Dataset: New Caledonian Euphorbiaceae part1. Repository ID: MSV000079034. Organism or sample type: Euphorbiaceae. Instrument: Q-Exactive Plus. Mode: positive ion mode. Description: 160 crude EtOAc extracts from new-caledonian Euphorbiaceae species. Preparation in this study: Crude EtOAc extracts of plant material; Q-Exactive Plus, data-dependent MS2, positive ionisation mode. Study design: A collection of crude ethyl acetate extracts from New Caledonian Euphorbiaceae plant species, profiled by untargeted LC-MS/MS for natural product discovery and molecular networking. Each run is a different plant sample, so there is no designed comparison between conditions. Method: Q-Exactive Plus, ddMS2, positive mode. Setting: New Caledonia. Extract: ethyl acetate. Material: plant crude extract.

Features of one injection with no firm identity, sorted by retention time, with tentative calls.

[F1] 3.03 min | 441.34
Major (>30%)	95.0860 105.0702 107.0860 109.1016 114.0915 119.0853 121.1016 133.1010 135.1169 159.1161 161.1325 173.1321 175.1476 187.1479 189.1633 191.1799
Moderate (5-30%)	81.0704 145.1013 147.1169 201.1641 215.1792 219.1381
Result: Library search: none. Formula: undetermined. Fragments with one fitting formula: 173.1321 C13H17+, 161.1325 C12H17+, 145.1013 C11H13+, 119.0853 C9H11+, 114.0915 C6H12NO+, 109.1016 C8H13+, 107.0860 C8H11+, 105.0702 C8H9+, 95.0860 C7H11+, 81.0704 C6H9+.

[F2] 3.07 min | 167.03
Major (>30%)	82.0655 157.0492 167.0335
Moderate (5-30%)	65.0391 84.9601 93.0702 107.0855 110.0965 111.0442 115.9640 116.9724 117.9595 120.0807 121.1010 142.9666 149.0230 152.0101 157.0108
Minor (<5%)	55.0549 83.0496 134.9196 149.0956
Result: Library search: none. Formula: undetermined. Fragments with one fitting formula: 111.0442 C6H7O2+, 83.0496 C5H7O+.

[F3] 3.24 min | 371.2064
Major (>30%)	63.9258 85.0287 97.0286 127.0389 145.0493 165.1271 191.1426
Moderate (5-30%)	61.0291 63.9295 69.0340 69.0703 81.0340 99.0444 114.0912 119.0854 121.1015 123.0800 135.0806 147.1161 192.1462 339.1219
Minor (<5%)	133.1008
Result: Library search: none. Formula: undetermined. Fragments with one fitting formula: 165.1271 C11H17O+, 135.0806 C9H11O+, 127.0389 C6H7O3+, 119.0854 C9H11+, 114.0912 C6H12NO+, 99.0444 C5H7O2+, 97.0286 C5H5O2+, 85.0287 C4H5O2+, 81.0340 C5H5O+, 69.0703 C5H9+, 69.0340 C4H5O+.
